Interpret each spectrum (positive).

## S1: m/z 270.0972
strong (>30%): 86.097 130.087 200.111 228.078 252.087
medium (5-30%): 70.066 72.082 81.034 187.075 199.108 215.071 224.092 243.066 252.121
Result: Best ion formula, uncertain: C12H16NO6+. Observed at 457 s.

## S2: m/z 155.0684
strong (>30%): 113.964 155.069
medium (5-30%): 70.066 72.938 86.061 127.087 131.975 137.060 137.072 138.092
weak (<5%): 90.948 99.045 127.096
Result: Best ion formula, uncertain: C6H12NaO3+. This spectrum alone may not be enough to confirm it. Observed at 458 s.

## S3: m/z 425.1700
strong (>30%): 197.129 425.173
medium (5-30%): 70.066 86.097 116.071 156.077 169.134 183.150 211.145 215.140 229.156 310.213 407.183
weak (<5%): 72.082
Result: Candidate ion formulas, none certain: C15H29N4O8S+ 0.39. Low-mass fragments fit 169.134 C9H17N2O+, 156.077 C6H10N3O2+, 116.071 C5H10NO2+, 86.097 C5H12N+, 72.082 C4H10N+, 70.066 C4H8N+. Observed at 459 s.

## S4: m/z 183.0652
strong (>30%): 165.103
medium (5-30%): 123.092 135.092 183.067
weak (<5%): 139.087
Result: Not annotated. Observed at 459 s.

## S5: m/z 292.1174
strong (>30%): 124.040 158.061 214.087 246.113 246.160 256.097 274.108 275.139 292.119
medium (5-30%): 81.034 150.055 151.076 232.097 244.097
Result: Ion C15H18NO5+, likely [M+H]+ of C15H17NO5; structure open. Estimated probability 0.83. Observed at 460 s.
Fragment ions: 292.119 = C15H18NO5+ (precursor) | 274.108 = C15H16NO4+ loss of H2O | 256.097 = C15H14NO3+ loss of 2 H2O | 246.113 = C14H16NO3+ loss of CH2O2 | 244.097 = C14H14NO3+ loss of CH4O2 | 232.097 = C13H14NO3+ loss of C2H4O2 | 214.087 = C13H12NO2+ loss of C2H6O3 | 158.061 = C10H8NO+ | 151.076 = C9H11O2+ | 150.055 = C8H8NO2+ | 124.040 = C6H6NO2+ | 81.034 = C5H5O+

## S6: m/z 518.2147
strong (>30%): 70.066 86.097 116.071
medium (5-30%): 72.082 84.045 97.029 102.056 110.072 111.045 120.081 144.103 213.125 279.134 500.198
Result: Low-mass fragments fit 144.103 C7H14NO2+, 120.081 C8H10N+, 116.071 C5H10NO2+, 111.045 C6H7O2+, 110.072 C5H8N3+, 102.056 C4H8NO2+, 97.029 C5H5O2+, 86.097 C5H12N+, 72.082 C4H10N+, 70.066 C4H8N+. Observed at 461 s.

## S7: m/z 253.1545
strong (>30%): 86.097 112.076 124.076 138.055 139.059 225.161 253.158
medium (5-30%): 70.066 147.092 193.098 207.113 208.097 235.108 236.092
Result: Precursor loses CO to 225.161, C2H7N to 208.097, C2H6O to 207.113. Low-mass fragments fit 147.092 C9H11N2+, 138.055 C7H8NO2+, 124.076 C7H10NO+, 112.076 C6H10NO+, 86.097 C5H12N+, 70.066 C4H8N+. Observed at 462 s.

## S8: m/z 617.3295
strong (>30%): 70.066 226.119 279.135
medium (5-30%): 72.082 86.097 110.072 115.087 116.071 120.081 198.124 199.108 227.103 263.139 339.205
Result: Ion C30H45N6O8+, likely [M+H]+ of C30H44N6O8; structure open. Estimated probability 0.79. Observed at 463 s.
Candidates for C30H44N6O8 [M+H]+, with the chance of each: CCC(C)C(NC(=O)C(CCC(N)=O)NC(=O)C1CCCN1)C(=O)N1CCCC1C(=O)NC(Cc1ccc(O)cc1)C(=O)O (in silico): 0.11 | CCC(C)C(NC(=O)C(C)NC(=O)C1CCCN1C(=O)CN)C(=O)N1CCCC1C(=O)NC(Cc1ccc(O)cc1)C(=O)O: 0.04 | none of these: 0.85
Fragment ions: 339.205 = C16H27N4O4+ | 279.135 = C14H19N2O4+ | 227.103 = C10H15N2O4+ | 226.119 = C10H16N3O3+ | 199.108 = C9H15N2O3+ | 198.124 = C9H16N3O2+ | 120.081 = C8H10N+ | 116.071 = C5H10NO2+ | 115.087 = C5H11N2O+ | 110.072 = C5H8N3+ | 86.097 = C5H12N+ | 72.082 = C4H10N+ | 70.066 = C4H8N+

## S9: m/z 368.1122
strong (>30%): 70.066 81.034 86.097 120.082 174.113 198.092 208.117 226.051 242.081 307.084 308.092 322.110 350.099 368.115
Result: Ion C20H18NO6+, likely [M+H]+ of C20H17NO6; structure open. Estimated probability 0.79. Observed at 464 s.
Fragment ions: 368.115 = C20H18NO6+ (precursor) | 308.092 = C18H14NO4+ loss of C2H4O2 | 307.084 = C18H13NO4+• | 242.081 = C14H12NO3+ | 226.051 = C13H8NO3+ | 198.092 = C13H12NO+ | 120.082 = C8H10N+ | 81.034 = C5H5O+ | 70.066 = C4H8N+

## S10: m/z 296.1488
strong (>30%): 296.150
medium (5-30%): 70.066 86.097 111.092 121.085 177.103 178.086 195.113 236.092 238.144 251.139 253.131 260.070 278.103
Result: Ion C15H22NO5+, likely [M+H]+ of C15H21NO5; structure open. A better scan would help confirm this. Estimated probability 0.76. Observed at 469 s.
Fragment ions: 296.150 = C15H22NO5+ (precursor) | 253.131 = C13H19NO4+• | 238.144 = C13H20NO3+ loss of C2H2O2 | 236.092 = C12H14NO4+ loss of C3H8O | 178.086 = C10H12NO2+ | 86.097 = C5H12N+ | 70.066 = C4H8N+

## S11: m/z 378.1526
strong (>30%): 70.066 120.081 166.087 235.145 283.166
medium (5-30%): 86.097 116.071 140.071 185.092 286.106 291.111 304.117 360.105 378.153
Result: Low-mass fragments fit 140.071 C7H10NO2+, 120.081 C8H10N+, 116.071 C5H10NO2+, 86.097 C5H12N+, 70.066 C4H8N+. Observed at 469 s.

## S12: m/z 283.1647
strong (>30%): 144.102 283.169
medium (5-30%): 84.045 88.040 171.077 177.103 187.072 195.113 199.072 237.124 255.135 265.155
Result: Best ion formula, uncertain: C14H23N2O4+. Estimated probability 0.72. Observed at 470 s.
Fragment ions: 283.169 = C14H23N2O4+ (precursor) | 265.155 = C14H21N2O3+ loss of H2O | 255.135 = C12H19N2O4+ loss of C2H4 | 237.124 = C12H17N2O3+ loss of C2H6O | 199.072 = C8H11N2O4+ loss of C6H12 | 195.113 = C10H15N2O2+ loss of C4H8O2 | 187.072 = C7H11N2O4+ loss of C7H12 | 177.103 = C10H13N2O+ | 171.077 = C7H11N2O3+ | 144.102 = C7H14NO2+ | 88.040 = C3H6NO2+ | 84.045 = C4H6NO+

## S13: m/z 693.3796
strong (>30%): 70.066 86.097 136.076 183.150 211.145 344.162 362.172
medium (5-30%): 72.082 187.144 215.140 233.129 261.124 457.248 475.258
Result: Ion C33H53N6O10+, likely [M+H]+ of C33H52N6O10; structure open. Likely class: Polypeptides. Estimated probability 0.86. Observed at 470 s.
Fragment ions: 475.258 = C24H35N4O6+ | 362.172 = C18H24N3O5+ | 344.162 = C18H22N3O4+ | 261.124 = C14H17N2O3+ | 215.140 = C10H19N2O3+ | 211.145 = C11H19N2O2+ | 183.150 = C10H19N2O+ | 136.076 = C8H10NO+ | 86.097 = C5H12N+ | 72.082 = C4H10N+ | 70.066 = C4H8N+

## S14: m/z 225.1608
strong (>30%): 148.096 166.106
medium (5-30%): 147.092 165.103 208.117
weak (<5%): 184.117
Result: Low-mass fragments fit 165.103 C9H13N2O+. Observed at 470 s.

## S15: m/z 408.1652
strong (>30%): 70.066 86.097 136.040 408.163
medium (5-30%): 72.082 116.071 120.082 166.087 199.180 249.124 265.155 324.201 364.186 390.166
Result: Low-mass fragments fit 120.082 C8H10N+, 116.071 C5H10NO2+, 86.097 C5H12N+, 70.066 C4H8N+. Observed at 471 s.

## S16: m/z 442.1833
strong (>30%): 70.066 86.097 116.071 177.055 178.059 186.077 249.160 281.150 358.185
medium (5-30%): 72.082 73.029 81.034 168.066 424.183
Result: Low-mass fragments fit 168.066 C8H10NO3+, 116.071 C5H10NO2+, 86.097 C5H12N+, 81.034 C5H5O+, 73.029 C3H5O2+, 70.066 C4H8N+. Observed at 471 s.

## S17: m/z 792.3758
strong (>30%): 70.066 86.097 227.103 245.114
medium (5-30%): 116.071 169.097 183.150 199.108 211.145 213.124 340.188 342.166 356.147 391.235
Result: Low-mass fragments fit 116.071 C5H10NO2+, 86.097 C5H12N+, 70.066 C4H8N+. Observed at 471 s.

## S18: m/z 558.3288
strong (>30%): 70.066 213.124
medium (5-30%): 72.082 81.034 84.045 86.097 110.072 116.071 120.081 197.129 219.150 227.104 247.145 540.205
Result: Low-mass fragments fit 120.081 C8H10N+, 116.071 C5H10NO2+, 110.072 C5H8N3+, 86.097 C5H12N+, 84.045 C4H6NO+, 81.034 C5H5O+, 72.082 C4H10N+, 70.066 C4H8N+. Observed at 471 s.

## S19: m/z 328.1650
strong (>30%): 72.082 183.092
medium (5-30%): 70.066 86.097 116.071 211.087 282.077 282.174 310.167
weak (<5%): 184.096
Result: Candidate ion formulas, none certain: C18H22N3O3+ 0.70. The first would be C18H21N3O3 as [M+H]+. Assuming C18H22N3O3+: main product ions: 211.087 C13H11N2O+, 183.092 C12H11N2+, 116.071 C5H10NO2+, 86.097 C5H12N+, 72.082 C4H10N+, 70.066 C4H8N+. Observed at 472 s.

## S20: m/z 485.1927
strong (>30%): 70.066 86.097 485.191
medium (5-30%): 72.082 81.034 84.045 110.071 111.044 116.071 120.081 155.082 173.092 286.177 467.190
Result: Candidate ion formulas, none certain: C26H25N6O4+ 0.13. Low-mass fragments fit 155.082 C7H11N2O2+, 120.081 C8H10N+, 116.071 C5H10NO2+, 111.044 C6H7O2+, 110.071 C5H8N3+, 86.097 C5H12N+, 84.045 C4H6NO+, 81.034 C5H5O+, 72.082 C4H10N+, 70.066 C4H8N+. Observed at 473 s.

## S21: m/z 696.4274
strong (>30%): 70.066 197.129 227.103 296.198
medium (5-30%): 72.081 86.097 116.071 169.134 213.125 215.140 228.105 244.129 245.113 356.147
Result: Low-mass fragments fit 169.134 C9H17N2O+, 116.071 C5H10NO2+, 86.097 C5H12N+, 72.081 C4H10N+, 70.066 C4H8N+. Observed at 473 s.

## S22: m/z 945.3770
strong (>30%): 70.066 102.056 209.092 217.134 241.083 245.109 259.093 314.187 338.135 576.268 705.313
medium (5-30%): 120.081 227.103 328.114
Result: Low-mass fragments fit 120.081 C8H10N+, 102.056 C4H8NO2+, 70.066 C4H8N+. Observed at 474 s.

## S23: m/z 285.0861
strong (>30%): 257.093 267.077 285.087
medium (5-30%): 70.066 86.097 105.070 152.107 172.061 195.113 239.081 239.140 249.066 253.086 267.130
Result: Best ion formula, uncertain: C15H13N2O4+. Estimated probability 0.84. Observed at 476 s.
Fragment ions: 285.087 = C15H13N2O4+ (precursor) | 267.077 = C15H11N2O3+ loss of H2O | 257.093 = C14H13N2O3+ loss of CO | 105.070 = C8H9+

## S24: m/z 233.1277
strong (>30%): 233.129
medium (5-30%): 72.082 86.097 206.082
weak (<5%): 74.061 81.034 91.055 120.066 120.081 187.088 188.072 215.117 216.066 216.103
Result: Best ion formula, uncertain: C13H17N2O2+. Estimated probability 0.83. Observed at 476 s.
Fragment ions: 233.129 = C13H17N2O2+ (precursor) | 216.103 = C13H14NO2+ loss of NH3 | 188.072 = C11H10NO2+ loss of C2H7N | 187.088 = C11H11N2O+ loss of C2H6O | 120.081 = C8H10N+ | 91.055 = C7H7+ | 86.097 = C5H12N+ | 81.034 = C5H5O+ | 74.061 = C3H8NO+ | 72.082 = C4H10N+

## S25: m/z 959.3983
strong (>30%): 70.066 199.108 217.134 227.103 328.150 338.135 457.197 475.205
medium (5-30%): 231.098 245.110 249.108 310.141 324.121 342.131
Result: Low-mass fragments fit 70.066 C4H8N+. Observed at 476 s.

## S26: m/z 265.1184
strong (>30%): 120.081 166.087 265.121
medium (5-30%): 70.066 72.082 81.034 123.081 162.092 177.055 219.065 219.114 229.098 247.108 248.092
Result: [M+H]+ of C13H16N2O4; a weak lead is 2-[(2-acetamidoacetyl)amino]-3-phenylpropanoic acid, CC(=O)NCC(=O)NC(Cc1ccccc1)C(=O)O or something close to it. Likely class: Carboxylic acids and derivatives. Estimated probability 0.50. Observed at 481 s.
Candidates for C13H16N2O4 [M+H]+, with the chance of each: 2-[(2-acetamidoacetyl)amino]-3-phenylpropanoic acid, CC(=O)NCC(=O)NC(Cc1ccccc1)C(=O)O: 0.18 | none of these: 0.82
Fragment ions: 265.121 = C13H17N2O4+ (precursor) | 248.092 = C13H14NO4+ loss of NH3 | 247.108 = C13H15N2O3+ loss of H2O | 229.098 = C13H13N2O2+ loss of 2 H2O | 219.114 = C12H15N2O2+ loss of CH2O2 | 177.055 = C10H9O3+ loss of C3H8N2O | 166.087 = C9H12NO2+ loss of C4H5NO2 | 162.092 = C10H12NO+ | 123.081 = C8H11O+ | 120.081 = C8H10N+ | 81.034 = C5H5O+ | 72.082 = C4H10N+ | 70.066 = C4H8N+

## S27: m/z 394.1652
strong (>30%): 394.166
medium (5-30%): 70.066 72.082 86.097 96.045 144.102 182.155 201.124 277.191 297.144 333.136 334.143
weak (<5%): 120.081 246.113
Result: Low-mass fragments fit 144.102 C7H14NO2+, 120.081 C8H10N+, 96.045 C5H6NO+, 86.097 C5H12N+, 70.066 C4H8N+. Observed at 482 s.

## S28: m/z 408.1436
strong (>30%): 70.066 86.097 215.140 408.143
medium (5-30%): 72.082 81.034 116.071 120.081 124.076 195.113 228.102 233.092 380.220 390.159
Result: Low-mass fragments fit 120.081 C8H10N+, 116.071 C5H10NO2+, 86.097 C5H12N+, 72.082 C4H10N+, 70.066 C4H8N+. Observed at 485 s.

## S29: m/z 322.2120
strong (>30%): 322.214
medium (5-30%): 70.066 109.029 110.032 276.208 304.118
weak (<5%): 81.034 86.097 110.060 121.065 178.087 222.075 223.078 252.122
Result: Precursor loses CH2O2 to 276.208. Low-mass fragments fit 121.065 C8H9O+, 110.060 C6H8NO+, 109.029 C6H5O2+, 86.097 C5H12N+, 81.034 C5H5O+, 70.066 C4H8N+. Observed at 486 s.

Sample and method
Source given for the study: cereal vinegar sediment (food)
Acquired on: Q Exactive HF-X
Material: cereal vinegar sediment
Extract: 80% methanol
Method: positive mode, HSS T3, Q Exactive HF-X
Title: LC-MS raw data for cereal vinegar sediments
